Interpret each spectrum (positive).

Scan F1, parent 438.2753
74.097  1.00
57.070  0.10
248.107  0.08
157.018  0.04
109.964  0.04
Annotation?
By mass alone: 74.097 C4H12N+, 57.070 C4H9+. No formula scored well. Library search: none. tR 9.1 min.

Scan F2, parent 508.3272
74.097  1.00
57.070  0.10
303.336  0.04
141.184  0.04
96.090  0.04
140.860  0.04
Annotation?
Tentative composition C28H46NO7+. This ion alone may not settle the call. tR 9.5 min.
Annotated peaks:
  57.070 = C4H9+
  74.097 = C4H12N+

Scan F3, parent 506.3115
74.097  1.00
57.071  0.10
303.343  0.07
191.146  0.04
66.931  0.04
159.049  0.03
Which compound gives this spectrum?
Tentative composition C28H44NO7+. This ion alone may not settle the call. tR 9.3 min.
Annotated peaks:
  57.071 = C4H9+
  74.097 = C4H12N+

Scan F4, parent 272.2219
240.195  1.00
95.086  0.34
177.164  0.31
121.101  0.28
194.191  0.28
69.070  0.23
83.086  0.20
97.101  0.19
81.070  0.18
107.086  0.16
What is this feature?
Ion C15H30NO3+, likely [M+H]+ of C15H29NO3; structure open. tR 9.2 min.
Annotated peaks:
  69.070 = C5H9+
  81.070 = C6H9+
  83.086 = C6H11+
  95.086 = C7H11+
  97.101 = C7H13+
  107.086 = C8H11+
  121.101 = C9H13+
  177.164 = C13H21+ (loss of C2H9NO3)
  194.191 = C13H24N+ (loss of C2H6O3)

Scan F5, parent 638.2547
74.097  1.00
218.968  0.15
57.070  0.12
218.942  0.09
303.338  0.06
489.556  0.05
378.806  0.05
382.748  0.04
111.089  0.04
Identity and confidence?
By mass alone: 74.097 C4H12N+, 57.070 C4H9+. No formula scored well. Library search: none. tR 9.4 min.

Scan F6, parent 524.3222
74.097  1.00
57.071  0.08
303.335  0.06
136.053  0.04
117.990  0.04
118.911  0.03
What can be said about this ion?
Tentative formulas, best first: C28H46NO8+ (score 0.54, explains 79%). Assuming C28H46NO8+: main product ions: 74.097 C4H12N+, 57.071 C4H9+. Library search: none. tR 9.1 min.

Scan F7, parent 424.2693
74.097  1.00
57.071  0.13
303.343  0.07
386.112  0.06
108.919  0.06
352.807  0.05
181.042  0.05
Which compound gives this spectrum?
By mass alone: 74.097 C4H12N+. Tentative formulas, best first: C23H38NO6+ (score 0.32, explains 39%). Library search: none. tR 9.3 min.

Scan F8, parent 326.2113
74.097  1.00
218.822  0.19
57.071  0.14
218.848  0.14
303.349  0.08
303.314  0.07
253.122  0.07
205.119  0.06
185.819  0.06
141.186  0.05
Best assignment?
Tentative formulas, best first: C21H28NO2+ (score 0.51, explains 33%). Top candidate: [M+H]+ of C21H27NO2. Assuming C21H28NO2+: fragment formulas: 74.097 C4H12N+, 57.071 C4H9+. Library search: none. tR 9.4 min.

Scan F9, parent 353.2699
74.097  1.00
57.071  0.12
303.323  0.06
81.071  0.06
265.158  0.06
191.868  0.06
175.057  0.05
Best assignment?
By mass alone: 81.071 C6H9+, 74.097 C4H12N+. Tentative formulas, best first: C22H33N4+ (score 0.49, explains 59%). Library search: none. tR 9.1 min.

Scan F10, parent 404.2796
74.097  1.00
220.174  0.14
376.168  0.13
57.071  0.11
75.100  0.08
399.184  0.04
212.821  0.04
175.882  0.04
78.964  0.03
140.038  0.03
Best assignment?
Tentative formulas, best first: C24H38NO4+ (score 0.61, explains 38%). Top candidate: [M+H]+ of C24H37NO4. Assuming C24H38NO4+: assigned ions: 74.097 C4H12N+, 57.071 C4H9+. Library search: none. tR 9.6 min.

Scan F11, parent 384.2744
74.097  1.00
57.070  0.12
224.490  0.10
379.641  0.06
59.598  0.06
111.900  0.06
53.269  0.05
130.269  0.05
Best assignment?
The ion is C21H38NO5+. tR 9.4 min.
Annotated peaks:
  57.070 = C4H9+
  74.097 = C4H12N+

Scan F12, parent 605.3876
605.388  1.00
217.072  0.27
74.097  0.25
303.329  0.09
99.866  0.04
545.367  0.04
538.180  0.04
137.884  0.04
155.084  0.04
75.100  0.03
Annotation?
Precursor loses C2H4O2 to 545.367. By mass alone: 74.097 C4H12N+. No formula scored well. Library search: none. tR 9.3 min.

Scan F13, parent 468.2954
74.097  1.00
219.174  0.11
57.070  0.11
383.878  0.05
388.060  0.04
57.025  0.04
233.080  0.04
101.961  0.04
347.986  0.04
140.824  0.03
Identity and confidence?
By mass alone: 74.097 C4H12N+, 57.070 C4H9+. No formula scored well. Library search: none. tR 9.4 min.

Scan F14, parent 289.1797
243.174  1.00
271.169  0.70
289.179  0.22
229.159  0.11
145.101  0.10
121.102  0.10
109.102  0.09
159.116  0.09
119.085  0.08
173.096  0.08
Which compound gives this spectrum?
Ion C18H25O3+, likely [M+H]+ of C18H24O3; structure open. tR 9.5 min.

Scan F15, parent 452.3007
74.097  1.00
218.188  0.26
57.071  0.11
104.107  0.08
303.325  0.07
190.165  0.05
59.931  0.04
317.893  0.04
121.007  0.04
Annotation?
Tentative composition C25H42NO6+. A better scan would help confirm this. tR 9.0 min.
Annotated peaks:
  57.071 = C4H9+
  74.097 = C4H12N+
  104.107 = C5H14NO+

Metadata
Source given for the study: environmental samples
MS platform: Q Exactive
Method: LC-MS/MS positive mode, Q Exactive
Material: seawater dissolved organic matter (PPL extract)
Setting: CTD cast seawater
Title: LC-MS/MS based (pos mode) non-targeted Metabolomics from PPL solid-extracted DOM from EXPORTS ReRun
